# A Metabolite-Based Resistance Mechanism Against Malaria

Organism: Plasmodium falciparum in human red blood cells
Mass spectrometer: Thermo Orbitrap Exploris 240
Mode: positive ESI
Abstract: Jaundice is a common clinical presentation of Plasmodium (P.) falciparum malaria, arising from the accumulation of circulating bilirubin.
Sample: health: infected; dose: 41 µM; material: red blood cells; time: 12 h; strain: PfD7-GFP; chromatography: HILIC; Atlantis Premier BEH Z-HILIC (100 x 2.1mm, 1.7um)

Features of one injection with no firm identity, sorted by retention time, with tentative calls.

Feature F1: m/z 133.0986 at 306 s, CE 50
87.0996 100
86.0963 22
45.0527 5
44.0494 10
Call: Low-mass fragments fit 86.0963 C5H12N+, 44.0494 C2H6N+. Often a marker: 86.0963 (leucine or isoleucine immonium); isomers are possible. No formula scored well. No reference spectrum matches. The spectrum may be mixed.

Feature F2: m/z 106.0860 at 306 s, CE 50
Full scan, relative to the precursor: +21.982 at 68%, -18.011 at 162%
106.0861 100 C4H12NO2+ precursor
94.9122 17
85.9209 18
58.0649 95 C3H8N+ loss of CH4O2
Call: C4H12NO2+; most likely C4H11NO2 as [M+H]+. No structure assigned. Confidence 0.84.
Structure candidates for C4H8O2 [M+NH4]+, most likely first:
- 4-Hydroxy-2-butanone, CC(=O)CCO 0.14
- not listed 0.86

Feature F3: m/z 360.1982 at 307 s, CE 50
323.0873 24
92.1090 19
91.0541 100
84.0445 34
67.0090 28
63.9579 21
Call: Low-mass fragments fit 91.0541 C7H7+, 84.0445 C4H6NO+. Often a marker: 91.0541 (benzyl or tropylium), 84.0445 (glutamate or glutamine fragment); isomers are possible. Tentative formulas, best first: C21H30NO2S+ (45% of fragment height). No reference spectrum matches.
